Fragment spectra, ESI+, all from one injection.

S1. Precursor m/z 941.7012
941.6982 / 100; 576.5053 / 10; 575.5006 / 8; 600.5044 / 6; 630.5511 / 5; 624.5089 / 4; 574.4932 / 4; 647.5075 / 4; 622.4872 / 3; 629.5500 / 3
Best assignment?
Best ion formula, uncertain: C59H98KO6+. RT = 10.0 min.
Peak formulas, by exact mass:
576.5053 = C39H69K+•
600.5044 = C41H69K+•
622.4872 = C43H67K+•
629.5500 = C41H73O4+
630.5511 = C43H75K+•
941.6982 = C59H98KO6+ precursor

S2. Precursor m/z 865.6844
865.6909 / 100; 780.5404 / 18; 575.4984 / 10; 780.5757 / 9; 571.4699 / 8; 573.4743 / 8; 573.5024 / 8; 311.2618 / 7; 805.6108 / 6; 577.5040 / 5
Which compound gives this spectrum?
Best ion formula, uncertain: C55H93O7+. Another ion of the same compound would help confirm this. RT = 9.3 min

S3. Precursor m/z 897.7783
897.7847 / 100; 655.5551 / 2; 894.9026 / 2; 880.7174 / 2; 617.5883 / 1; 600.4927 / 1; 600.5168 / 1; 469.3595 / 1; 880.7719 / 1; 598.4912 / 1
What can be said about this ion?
Best ion formula, uncertain: C56H106NaO6+. Another ion of the same compound would help confirm this. RT = 11.0 min

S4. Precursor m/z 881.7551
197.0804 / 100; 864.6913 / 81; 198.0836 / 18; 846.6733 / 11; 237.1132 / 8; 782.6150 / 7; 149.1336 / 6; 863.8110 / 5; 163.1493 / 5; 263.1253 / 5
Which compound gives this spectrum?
Best ion formula, uncertain: C57H101O6+. Another ion of the same compound would help confirm this. RT = 10.0 min

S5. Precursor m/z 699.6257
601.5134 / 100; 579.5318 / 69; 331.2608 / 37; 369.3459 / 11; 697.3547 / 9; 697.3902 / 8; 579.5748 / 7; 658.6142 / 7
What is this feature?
Formula candidates: C41H83N2O6+ 0.20. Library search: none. RT = 11.0 min

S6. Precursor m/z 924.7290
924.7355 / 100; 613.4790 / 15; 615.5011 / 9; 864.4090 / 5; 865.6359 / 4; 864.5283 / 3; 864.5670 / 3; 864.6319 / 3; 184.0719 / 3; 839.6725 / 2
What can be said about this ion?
Best ion formula, uncertain: C55H99NNaO8+. Another ion of the same compound would help confirm this. Confidence 0.64. RT = 9.1 min.
Peak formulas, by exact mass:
613.4790 = C37H66NaO5+
924.7355 = C55H99NNaO8+ precursor

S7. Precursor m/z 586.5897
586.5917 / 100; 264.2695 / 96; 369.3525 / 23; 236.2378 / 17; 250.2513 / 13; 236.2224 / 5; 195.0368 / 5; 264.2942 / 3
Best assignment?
Best ion formula, uncertain: C40H76NO+. Another ion of the same compound would help confirm this. Confidence 0.81. RT = 8.5 min.
Peak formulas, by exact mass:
236.2378 = C16H30N+
264.2695 = C18H34N+
586.5917 = C40H76NO+ precursor

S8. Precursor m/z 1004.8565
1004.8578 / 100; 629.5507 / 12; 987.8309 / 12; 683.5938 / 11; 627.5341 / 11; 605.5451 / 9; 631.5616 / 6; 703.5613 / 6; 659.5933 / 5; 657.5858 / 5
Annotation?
Best ion formula, uncertain: C65H114NO6+. Likely class: Glycerolipids. Confidence 0.87. RT = 10.7 min.
Peak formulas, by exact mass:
627.5341 = C41H71O4+
629.5507 = C41H73O4+
657.5858 = C43H77O4+
683.5938 = C45H79O4+
1004.8578 = C65H114NO6+ precursor

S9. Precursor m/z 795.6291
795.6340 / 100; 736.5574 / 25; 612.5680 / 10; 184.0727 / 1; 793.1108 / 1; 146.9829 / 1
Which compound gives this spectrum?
Best ion formula, uncertain: C44H89N2NaO6P+. Another ion of the same compound would help confirm this. RT = 7.5 min

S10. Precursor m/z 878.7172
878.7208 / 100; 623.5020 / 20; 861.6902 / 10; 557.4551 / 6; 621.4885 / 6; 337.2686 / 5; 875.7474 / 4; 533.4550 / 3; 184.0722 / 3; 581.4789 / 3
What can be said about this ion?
C56H96NO6+; most likely C56H92O6 as [M+NH4]+. No structure assigned. Likely class: Glycerolipids. Confidence 0.89. RT = 9.7 min.
Peak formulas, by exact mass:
184.0722 = C9H12O4+•
533.4550 = C34H61O4+
557.4551 = C36H61O4+
581.4789 = C35H65O6+
621.4885 = C41H65O4+
623.5020 = C41H67O4+
878.7208 = C56H96NO6+ precursor

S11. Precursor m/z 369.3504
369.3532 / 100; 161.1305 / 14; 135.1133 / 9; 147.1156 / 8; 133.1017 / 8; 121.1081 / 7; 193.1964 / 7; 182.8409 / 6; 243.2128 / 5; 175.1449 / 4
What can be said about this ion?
The ion is C27H45+. May be an in-source fragment. RT = 9.0 min

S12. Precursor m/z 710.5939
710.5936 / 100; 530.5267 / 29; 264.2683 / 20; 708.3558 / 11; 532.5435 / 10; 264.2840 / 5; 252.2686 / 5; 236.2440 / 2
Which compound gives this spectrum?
Best ion formula, uncertain: C42H80NO7+. Confidence 0.81. RT = 6.8 min.
Peak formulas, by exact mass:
252.2686 = C17H34N+
264.2683 = C18H34N+
530.5267 = C36H68NO+
532.5435 = C36H70NO+
710.5936 = C42H80NO7+ precursor

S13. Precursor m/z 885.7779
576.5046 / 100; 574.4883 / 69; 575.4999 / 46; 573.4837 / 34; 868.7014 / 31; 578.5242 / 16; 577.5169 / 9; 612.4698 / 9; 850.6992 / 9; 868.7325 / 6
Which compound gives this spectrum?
Best ion formula, uncertain: C57H103O6+. The selected precursor is its M+2 isotope peak. RT = 9.6 min

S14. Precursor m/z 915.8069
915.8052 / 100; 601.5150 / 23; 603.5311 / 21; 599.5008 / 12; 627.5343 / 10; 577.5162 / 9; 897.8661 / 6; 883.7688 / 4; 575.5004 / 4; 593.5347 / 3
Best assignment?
Formula: undetermined. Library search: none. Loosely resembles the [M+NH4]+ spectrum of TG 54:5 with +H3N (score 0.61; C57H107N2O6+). RT = 10.5 min

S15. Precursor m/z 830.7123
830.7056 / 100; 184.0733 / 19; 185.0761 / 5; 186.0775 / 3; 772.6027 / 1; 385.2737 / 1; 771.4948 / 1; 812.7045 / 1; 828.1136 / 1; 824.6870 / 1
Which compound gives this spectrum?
Tentatively the lipid SM 42:2;O2 (C47H93N2O6P, [M+NH4]+). Another ion of the same compound would help confirm this. Confidence 0.62. RT = 7.9 min.
Peak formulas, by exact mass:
812.7045 = C47H95N3O5P+ (H2O lost)
830.7056 = C47H97N3O6P+ precursor

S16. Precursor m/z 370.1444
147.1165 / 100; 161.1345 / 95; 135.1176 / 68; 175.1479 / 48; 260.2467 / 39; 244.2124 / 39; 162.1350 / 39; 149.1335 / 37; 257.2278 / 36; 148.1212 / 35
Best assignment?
By mass alone: 149.1335 C11H17+, 135.1176 C10H15+. Formula: undetermined. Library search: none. RT = 10.9 min

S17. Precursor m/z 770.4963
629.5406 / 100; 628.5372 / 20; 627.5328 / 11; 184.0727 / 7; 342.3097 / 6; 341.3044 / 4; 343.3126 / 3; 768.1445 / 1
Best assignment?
Probably PS 35:4, C41H72NO10P, as [M+H]+. Confidence 0.72. RT = 7.0 min.
Peak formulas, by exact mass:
184.0727 = C5H15NO4P+
341.3044 = C21H41O3+

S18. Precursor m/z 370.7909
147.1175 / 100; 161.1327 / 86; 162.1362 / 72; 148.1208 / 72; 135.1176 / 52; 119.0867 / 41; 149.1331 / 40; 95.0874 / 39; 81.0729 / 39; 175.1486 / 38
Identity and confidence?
By mass alone: 161.1327 C12H17+, 149.1331 C11H17+, 147.1175 C11H15+, 135.1176 C10H15+, 119.0867 C9H11+. Formula: undetermined. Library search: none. RT = 10.7 min

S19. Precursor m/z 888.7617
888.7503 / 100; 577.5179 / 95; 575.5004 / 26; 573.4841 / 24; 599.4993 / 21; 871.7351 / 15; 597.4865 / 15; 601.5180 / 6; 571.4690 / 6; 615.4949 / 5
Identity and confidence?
Best ion formula, uncertain: C55H102NO7+. RT = 10.0 min.
Peak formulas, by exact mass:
571.4690 = C37H63O4+
575.5004 = C37H67O4+
577.5179 = C37H69O4+
601.5180 = C39H69O4+
615.4949 = C39H67O5+
871.7351 = C55H99O7+ (NH3 lost)

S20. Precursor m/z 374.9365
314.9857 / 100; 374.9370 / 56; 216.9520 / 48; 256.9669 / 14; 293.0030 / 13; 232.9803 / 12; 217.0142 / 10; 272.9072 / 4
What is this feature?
Reads as inorganic or metal-containing ion. Confidence 0.80. RT = 13.9 min

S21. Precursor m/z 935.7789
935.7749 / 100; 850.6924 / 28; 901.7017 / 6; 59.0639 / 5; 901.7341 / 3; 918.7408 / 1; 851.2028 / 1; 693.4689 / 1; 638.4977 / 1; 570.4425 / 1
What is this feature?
Best ion formula, uncertain: C59H103N2O6+. Another ion of the same compound would help confirm this. Confidence 0.76. RT = 9.9 min.
Peak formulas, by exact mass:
850.6924 = C54H92NO6+ (C5H11N lost)
901.7341 = C58H97N2O5+ (CH6O lost)
935.7749 = C59H103N2O6+ precursor

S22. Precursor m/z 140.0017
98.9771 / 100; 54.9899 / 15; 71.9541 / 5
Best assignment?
Reads as inorganic or metal-containing ion. Confidence 0.80. RT = 8.6 min

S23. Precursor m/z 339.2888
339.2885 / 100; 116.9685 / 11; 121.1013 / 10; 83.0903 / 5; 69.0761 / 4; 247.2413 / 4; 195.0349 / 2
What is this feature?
C21H39O3+; most likely C21H38O3 as [M+H]+. No structure assigned. RT = 10.6 min

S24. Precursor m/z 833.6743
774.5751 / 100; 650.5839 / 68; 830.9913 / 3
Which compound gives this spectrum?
Best ion formula, uncertain: C46H94N2O8P+. RT = 7.3 min

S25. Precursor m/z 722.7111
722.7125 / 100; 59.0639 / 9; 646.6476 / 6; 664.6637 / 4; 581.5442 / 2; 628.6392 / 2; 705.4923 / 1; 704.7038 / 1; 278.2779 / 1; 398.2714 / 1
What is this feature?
Precursor loses H2O to 704.7038. Formula: undetermined. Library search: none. RT = 9.0 min

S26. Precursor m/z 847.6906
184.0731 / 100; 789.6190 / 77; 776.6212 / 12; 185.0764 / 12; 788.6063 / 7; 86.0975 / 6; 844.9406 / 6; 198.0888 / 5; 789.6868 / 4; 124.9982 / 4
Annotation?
C47H96N2O8P+; most likely C47H92NO8P as [M+NH4]+. No structure assigned. A better scan would help confirm this. Confidence 0.72. RT = 7.2 min.
Peak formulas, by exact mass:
86.0975 = C5H12N+
184.0731 = C5H15NO4P+
198.0888 = C6H17NO4P+
776.6212 = C43H87NO8P+ (C4H9N lost)
789.6190 = C43H86N2O8P+ (C4H10 lost)
789.6868 = C45H94N2O6P+ (C2H2O2 lost)

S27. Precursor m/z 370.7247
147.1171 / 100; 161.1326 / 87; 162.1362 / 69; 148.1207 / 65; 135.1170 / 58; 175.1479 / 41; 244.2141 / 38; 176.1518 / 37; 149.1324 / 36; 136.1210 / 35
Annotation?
By mass alone: 161.1326 C12H17+, 149.1324 C11H17+, 147.1171 C11H15+, 135.1170 C10H15+. Formula: undetermined. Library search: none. RT = 10.9 min

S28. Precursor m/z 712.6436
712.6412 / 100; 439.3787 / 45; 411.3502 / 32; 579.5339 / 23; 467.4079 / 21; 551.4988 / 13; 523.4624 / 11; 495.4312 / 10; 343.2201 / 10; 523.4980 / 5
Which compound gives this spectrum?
The ion is C43H86NO6+. Likely class: Glycerolipids. A better scan would help confirm this. Confidence 0.90. RT = 9.5 min.
Peak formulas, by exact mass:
411.3502 = C25H47O4+
439.3787 = C27H51O4+
467.4079 = C29H55O4+
579.5339 = C37H71O4+
712.6412 = C43H86NO6+ precursor

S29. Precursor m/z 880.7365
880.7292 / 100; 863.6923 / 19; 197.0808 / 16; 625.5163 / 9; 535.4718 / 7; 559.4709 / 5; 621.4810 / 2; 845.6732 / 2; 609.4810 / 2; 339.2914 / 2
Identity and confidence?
Formula: undetermined. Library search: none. RT = 9.9 min

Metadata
Organism listed for the study: Homo sapiens/Rattus norvegicus
Study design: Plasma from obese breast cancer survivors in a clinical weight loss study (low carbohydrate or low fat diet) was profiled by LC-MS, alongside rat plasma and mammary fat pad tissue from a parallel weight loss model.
Sample metadata: method: QTOF positive mode
Data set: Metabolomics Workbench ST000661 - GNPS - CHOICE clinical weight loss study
